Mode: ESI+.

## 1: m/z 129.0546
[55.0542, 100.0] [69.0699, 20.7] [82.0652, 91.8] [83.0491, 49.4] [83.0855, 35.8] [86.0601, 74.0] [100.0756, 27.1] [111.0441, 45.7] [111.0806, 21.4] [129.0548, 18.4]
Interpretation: Neutral losses: H2O to 111.0441, CH2O2 to 83.0491, C2H2O3 to 55.0542. Fragments with one fitting formula: 111.0441 C6H7O2+, 83.0491 C5H7O+, 69.0699 C5H9+, 55.0542 C4H7+. No formula scored well. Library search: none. Retention 2.9 min. Collision energy 25.

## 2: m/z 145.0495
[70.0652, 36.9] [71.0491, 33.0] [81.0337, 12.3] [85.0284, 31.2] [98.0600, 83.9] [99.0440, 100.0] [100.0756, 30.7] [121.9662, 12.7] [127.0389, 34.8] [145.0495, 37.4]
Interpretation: Neutral losses: H2O to 127.0389, CH2O2 to 99.0440, C2H4O2 to 85.0284, C2H2O3 to 71.0491. Fragments with one fitting formula: 127.0389 C6H7O3+, 99.0440 C5H7O2+, 85.0284 C4H5O2+, 81.0337 C5H5O+, 71.0491 C4H7O+. No formula scored well. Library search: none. Retention 2.9 min. Collision energy 25.

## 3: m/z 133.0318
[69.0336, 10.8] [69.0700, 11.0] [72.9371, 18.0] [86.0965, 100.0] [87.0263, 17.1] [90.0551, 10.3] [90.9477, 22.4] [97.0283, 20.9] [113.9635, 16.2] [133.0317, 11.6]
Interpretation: Neutral losses: CH2O2 to 87.0263. Fragments with one fitting formula: 69.0700 C5H9+, 69.0336 C4H5O+. No formula scored well. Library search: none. Retention 2.9 min. Collision energy 25.

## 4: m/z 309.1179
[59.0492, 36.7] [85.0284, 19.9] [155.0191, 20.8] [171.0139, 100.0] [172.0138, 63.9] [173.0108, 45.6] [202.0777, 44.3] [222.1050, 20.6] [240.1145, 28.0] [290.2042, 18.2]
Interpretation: Ion formula probably C12H21O9+. Much of the strong signal is not assigned to this ion. Retention 3.0 min. Collision energy 25.

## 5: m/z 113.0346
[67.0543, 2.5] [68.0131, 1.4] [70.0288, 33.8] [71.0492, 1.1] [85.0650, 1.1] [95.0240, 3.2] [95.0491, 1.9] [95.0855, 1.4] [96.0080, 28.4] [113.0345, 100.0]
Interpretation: [M+H]+ of C4H4N2O2, probably Uracil, O=c1cc[nH]c(=O)[nH]1. Confidence 0.77. Retention 3.0 min. Collision energy 25.
Ranked candidates for C4H4N2O2 [M+H]+: Uracil, O=c1cc[nH]c(=O)[nH]1, p=0.77 | something else, p=0.23
Assigned peaks: 113.0345 = C4H5N2O2+ (precursor) | 96.0080 = C4H2NO2+ (loss of NH3) | 95.0240 = C4H3N2O+ (loss of H2O) | 70.0288 = C3H4NO+ (loss of HNCO) | 68.0131 = C3H2NO+ (loss of CH3NO)

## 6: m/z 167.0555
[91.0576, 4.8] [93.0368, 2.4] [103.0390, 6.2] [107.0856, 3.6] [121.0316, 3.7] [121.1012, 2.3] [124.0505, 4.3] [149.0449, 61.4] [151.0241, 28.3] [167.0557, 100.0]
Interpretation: Reads as siloxane background ion. Confidence 0.95. Retention 3.0 min. Collision energy 25.

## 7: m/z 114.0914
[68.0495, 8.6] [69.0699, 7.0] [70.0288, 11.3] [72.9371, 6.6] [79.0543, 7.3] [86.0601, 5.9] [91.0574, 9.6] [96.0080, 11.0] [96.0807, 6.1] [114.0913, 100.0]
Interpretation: Likely formula C6H11NO ([M+H]+, ion C6H12NO+). Confidence 0.75. The spectrum may be mixed. Retention 3.0 min. Collision energy 25.
Ranked candidates: Caprolactam, OC1=NCCCCC1 as [M+H]+, p=0.09 | Aminocaproic acid, NCCCCCC(=O)O as [M+H-H2O]+, p=0.04 | something else, p=0.87
Assigned peaks: 114.0913 = C6H12NO+ (precursor) | 96.0807 = C6H10N+ (loss of H2O) | 86.0601 = C4H8NO+ (loss of C2H4) | 79.0543 = C6H7+ (loss of H2O + NH3) | 70.0288 = C3H4NO+ (loss of C3H8) | 69.0699 = C5H9+ (loss of CH3NO) | 68.0495 = C4H6N+ (loss of C2H6O)

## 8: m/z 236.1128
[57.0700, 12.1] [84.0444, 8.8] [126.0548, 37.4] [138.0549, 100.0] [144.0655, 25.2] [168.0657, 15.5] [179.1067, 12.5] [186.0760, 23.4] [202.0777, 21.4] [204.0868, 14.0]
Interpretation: Likely Methyl 2-acetamido-2-deoxy-glucopyranoside, COC1OC(CO)C(O)C(O)C1NC(C)=O or a close isomer (C9H17NO6, [M+H]+). Class: Organooxygen compounds. Confidence 0.73. Retention 3.0 min. Collision energy 25.
Assigned peaks: 204.0868 = C8H14NO5+ (loss of CH4O) | 186.0760 = C8H12NO4+ (loss of CH6O2) | 168.0657 = C8H10NO3+ (loss of CH8O3) | 144.0655 = C6H10NO3+ (loss of C3H8O3) | 138.0549 = C7H8NO2+ (loss of C2H10O4) | 126.0548 = C6H8NO2+ | 84.0444 = C4H6NO+ | 57.0700 = C4H9+

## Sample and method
Organism or sample type: Homo sapiens
MS platform: Thermo Fisher Scientific Orbitrap Fusion
Study design: The study asks whether maternal vitamin D status relates to neuroactive metabolites in breast milk and in the stool of breastfed infants. Three mother-infant dyads with sufficient and three with deficient maternal serum vitamin D were compared by untargeted LC-MS/MS of milk and stool.
Sample: material: infant stool; extract: methanol; clinical group: maternal vitamin D sufficient (25-D >45 ng/mL); vitamin d status: High; sample source: Infant Stool MS Ionization
Dataset: Maternal Vitamin D Status Influences Neuroactive Metabolites in Breast Milk and Shapes the Infant Gut Metabolome
